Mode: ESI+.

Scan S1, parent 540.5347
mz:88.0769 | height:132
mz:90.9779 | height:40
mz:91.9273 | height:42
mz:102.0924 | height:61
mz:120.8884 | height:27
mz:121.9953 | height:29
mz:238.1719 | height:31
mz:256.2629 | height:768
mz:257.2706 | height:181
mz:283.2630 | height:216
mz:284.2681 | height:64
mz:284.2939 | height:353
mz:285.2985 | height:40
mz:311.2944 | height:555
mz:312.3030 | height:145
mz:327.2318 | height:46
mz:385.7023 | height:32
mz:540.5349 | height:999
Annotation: Tentative composition C34H70NO3+. The call may need more than this one scan. Retention 7.7 min.

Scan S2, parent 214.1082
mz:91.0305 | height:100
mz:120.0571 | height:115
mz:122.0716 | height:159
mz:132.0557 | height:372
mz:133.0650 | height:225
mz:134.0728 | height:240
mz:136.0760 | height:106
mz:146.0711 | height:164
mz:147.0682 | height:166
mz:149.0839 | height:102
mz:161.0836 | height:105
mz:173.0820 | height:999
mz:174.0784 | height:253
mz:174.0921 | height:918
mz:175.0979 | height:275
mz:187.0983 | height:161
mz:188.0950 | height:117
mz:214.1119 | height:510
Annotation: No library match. No confident formula. Precursor loses HCN to 187.0983. Low-mass fragments fit 174.0784 C8H8N5+, 173.0820 C8H13O4+, 136.0760 C8H10NO+, 132.0557 C7H6N3+, 122.0716 C6H8N3+. Retention 7.6 min.

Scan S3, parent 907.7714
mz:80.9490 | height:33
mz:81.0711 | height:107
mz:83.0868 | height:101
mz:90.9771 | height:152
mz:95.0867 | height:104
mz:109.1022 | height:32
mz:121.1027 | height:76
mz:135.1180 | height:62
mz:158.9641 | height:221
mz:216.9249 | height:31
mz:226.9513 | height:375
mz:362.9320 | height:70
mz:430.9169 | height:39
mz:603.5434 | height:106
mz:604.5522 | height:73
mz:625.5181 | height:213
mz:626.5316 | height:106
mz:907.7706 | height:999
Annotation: The ion is C57H104NaO6+. This scan alone may not settle the call. Retention 7.7 min.

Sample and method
Mass spectrometer: Q Exactive
Run type: blank
Project: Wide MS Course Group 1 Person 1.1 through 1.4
